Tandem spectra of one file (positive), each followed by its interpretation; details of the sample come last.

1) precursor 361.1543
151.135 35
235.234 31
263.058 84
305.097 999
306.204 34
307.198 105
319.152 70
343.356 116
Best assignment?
Best ion formula, uncertain: C19H22FN2O4+. This scan alone may not settle the call. Some main peaks are unassigned, so the spectrum may be mixed. It comes off at 1800 s.

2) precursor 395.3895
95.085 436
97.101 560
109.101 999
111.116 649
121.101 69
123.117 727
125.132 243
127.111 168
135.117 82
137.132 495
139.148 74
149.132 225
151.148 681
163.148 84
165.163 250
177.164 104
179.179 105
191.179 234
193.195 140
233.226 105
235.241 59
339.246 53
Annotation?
Small ions: 151.148 C11H19+, 123.117 C9H15+, 111.116 C8H15+, 109.101 C8H13+, 97.101 C7H13+. It comes off at 1819 s.

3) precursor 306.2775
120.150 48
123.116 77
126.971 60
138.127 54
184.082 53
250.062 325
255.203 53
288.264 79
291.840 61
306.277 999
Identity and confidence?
Fragments: 138.127 C9H16N+, 123.116 C9H15+. Best ion formula, uncertain: C20H36NO+. It comes off at 1824 s.

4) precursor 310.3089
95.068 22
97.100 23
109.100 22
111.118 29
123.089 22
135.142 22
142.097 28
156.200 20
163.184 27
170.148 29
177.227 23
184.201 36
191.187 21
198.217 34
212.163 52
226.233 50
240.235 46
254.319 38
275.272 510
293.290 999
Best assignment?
Neutral losses: H2O + NH3 to 275.272. Best ion formula, uncertain: C20H40NO+. Some main peaks are unassigned, so the spectrum may be mixed. It comes off at 1837 s.

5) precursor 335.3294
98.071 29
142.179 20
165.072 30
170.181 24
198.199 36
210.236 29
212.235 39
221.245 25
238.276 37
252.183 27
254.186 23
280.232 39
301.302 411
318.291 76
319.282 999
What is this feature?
Best ion formula, uncertain: C23H43O+. Another ion of the same compound would help confirm this. Some main peaks are unassigned, so the spectrum may be mixed. It comes off at 1964 s.

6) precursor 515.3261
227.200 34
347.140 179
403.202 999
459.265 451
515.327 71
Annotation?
Neutral losses: C4H8 to 459.265. C31H48O4P+; most likely C31H47O4P as [M+H]+. No structure assigned. It comes off at 1981 s.

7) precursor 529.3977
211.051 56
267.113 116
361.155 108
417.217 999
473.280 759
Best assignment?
Best ion formula, uncertain: C32H53N2O4+. Another ion of the same compound would help confirm this. Some main peaks are unassigned, so the spectrum may be mixed. It comes off at 1988 s.

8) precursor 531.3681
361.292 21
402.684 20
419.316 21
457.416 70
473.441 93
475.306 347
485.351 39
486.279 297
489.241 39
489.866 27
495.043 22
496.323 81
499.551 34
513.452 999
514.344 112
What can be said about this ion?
Neutral losses: NH3 to 514.344, C4H8 to 475.306. It comes off at 2163 s.

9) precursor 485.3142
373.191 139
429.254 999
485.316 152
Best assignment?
Neutral losses: C4H8 to 429.254. Peaks explained: 429.254 C26H38O3P+, 373.191 C22H30O3P+. Best ion formula, uncertain: C30H46O3P+. Likely class: Benzene and substituted derivatives. It comes off at 2254 s.

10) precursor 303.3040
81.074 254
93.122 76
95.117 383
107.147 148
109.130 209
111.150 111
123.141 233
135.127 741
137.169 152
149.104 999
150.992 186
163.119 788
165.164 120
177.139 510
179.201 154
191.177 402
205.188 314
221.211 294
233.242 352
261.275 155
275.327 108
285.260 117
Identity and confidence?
Best ion formula, uncertain: C22H39+. This scan alone may not settle the call. It comes off at 2349 s.

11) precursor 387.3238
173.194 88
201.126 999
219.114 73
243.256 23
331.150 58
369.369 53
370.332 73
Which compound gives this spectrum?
Formula candidates: C26H43O2+, score 0.32. It comes off at 2367 s.

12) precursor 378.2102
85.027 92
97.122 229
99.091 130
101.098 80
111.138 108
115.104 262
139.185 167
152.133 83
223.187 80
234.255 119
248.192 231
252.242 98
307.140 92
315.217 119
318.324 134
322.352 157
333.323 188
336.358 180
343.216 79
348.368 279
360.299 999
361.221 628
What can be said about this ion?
Small ions: 99.091 C5H11N2+. It comes off at 2495 s.

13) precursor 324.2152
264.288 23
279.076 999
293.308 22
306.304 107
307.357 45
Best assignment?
Best ion formula, uncertain: C18H30NO4+. Some main peaks are unassigned, so the spectrum may be mixed. It comes off at 2621 s.

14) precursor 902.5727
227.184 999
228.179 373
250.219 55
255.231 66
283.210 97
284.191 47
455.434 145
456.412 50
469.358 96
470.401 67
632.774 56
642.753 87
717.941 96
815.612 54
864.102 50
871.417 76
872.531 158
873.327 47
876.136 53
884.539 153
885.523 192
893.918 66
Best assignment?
Best ion formula, uncertain: C47H85NO13P+. Another ion of the same compound would help confirm this. Some main peaks are unassigned, so the spectrum may be mixed. It comes off at 2839 s.

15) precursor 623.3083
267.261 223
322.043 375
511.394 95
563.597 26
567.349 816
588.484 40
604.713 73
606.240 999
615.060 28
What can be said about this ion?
Best ion formula, uncertain: C38H43N2O6+. Some main peaks are unassigned, so the spectrum may be mixed. It comes off at 2855 s.

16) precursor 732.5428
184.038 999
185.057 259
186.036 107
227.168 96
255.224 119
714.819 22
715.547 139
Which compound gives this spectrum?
Formula candidates: C40H80NO6P2+, score 0.35. It comes off at 2914 s.

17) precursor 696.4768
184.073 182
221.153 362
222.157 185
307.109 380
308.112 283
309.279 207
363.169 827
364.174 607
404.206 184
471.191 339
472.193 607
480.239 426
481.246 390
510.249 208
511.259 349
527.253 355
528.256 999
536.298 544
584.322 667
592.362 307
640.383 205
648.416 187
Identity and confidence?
Unknown. It comes off at 2980 s.

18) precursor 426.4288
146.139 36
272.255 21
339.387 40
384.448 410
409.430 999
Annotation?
The ion is C27H56NO2+. This scan alone may not settle the call. It comes off at 3062 s.

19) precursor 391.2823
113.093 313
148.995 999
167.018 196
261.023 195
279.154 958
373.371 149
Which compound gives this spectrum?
The ion is C24H39O4+. This scan alone may not settle the call. Some main peaks are unassigned, so the spectrum may be mixed. It comes off at 3101 s.

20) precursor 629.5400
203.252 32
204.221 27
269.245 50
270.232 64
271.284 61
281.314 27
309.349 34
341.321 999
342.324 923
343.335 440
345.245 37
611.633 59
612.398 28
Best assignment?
Best ion formula, uncertain: C41H71O4+. The selected precursor is its M+2 isotope peak. It comes off at 3108 s.

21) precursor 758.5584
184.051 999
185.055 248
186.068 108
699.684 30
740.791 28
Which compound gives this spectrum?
Tentatively the lipid PC 34:3 (C42H78NO8P, [M+H]+). The selected precursor is its M+2 isotope peak. It comes off at 3114 s.

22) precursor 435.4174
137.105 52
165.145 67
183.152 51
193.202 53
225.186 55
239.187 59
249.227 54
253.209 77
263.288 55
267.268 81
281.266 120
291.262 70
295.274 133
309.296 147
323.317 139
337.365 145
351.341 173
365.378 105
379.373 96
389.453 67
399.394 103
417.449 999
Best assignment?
The ion is C29H55O2+. This scan alone may not settle the call. Some main peaks are unassigned, so the spectrum may be mixed. It comes off at 3159 s.

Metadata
Organism: Homo sapiens
Mass spectrometer: LTQ Orbitrap Velos
Sample: method: lipidomics, positive mode, HSS T3 column, LTQ Orbitrap Velos; material: primary human microvascular endothelial cells; extract: MPLEx chloroform phase (lipids); treatment: mock infection; time: 0 h
Dataset: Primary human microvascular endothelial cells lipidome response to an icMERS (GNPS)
Keywords: omics, lipidomics, MERS-CoV
